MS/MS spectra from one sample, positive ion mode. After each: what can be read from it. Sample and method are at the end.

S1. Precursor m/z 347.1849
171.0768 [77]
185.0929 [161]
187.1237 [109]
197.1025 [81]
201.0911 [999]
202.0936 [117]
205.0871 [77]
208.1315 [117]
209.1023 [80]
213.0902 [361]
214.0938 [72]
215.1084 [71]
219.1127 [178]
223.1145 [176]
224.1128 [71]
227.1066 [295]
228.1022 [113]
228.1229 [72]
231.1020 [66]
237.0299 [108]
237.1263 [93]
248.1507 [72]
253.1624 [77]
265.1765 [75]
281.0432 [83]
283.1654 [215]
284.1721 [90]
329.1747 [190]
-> C20H27O5+; most likely C20H26O5 as [M+H]+. No structure assigned. tR 254 s.
Chance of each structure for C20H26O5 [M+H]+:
16-hydroxycarnosol, CC(CO)c1cc2c(c(O)c1O)C13CCCC(C)(C)C1CC2OC3=O 0.10
not listed 0.90
Fragment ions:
m/z 329.1747 C20H25O4+ (H2O lost)
m/z 237.1263 C17H17O+
m/z 231.1020 C14H15O3+
m/z 227.1066 C15H15O2+
m/z 213.0902 C14H13O2+
m/z 201.0911 C13H13O2+

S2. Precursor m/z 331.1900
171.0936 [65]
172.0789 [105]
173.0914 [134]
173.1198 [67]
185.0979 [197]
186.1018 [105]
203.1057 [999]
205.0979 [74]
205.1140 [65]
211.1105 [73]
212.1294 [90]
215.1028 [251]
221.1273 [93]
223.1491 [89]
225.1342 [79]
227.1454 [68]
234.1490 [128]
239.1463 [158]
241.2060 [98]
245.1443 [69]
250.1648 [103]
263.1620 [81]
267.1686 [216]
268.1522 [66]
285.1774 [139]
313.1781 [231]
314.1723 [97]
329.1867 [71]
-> C20H27O4+; most likely C20H26O4 as [M+H]+. No structure assigned. tR 292 s.

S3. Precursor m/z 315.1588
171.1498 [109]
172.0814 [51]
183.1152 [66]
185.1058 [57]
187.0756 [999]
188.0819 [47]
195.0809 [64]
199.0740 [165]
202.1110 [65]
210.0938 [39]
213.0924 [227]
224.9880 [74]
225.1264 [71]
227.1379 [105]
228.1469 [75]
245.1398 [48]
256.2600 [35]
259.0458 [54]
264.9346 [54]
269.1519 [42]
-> C19H23O4+; most likely C19H22O4 as [M+H]+. No structure assigned. This scan alone may not settle the call. tR 299 s.
Fragment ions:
m/z 225.1264 C16H17O+ (C3H6O3 lost)
m/z 195.0809 C14H11O+
m/z 187.0756 C12H11O2+

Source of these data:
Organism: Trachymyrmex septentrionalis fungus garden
Mass spectrometer: maXis
Method: C18 reversed phase, ESI, maXis Q-TOF
Extract: dichloromethane/methanol
Material: fungus garden
Dataset: NSF T septentrionalis Fungus Gardens Extracts 01
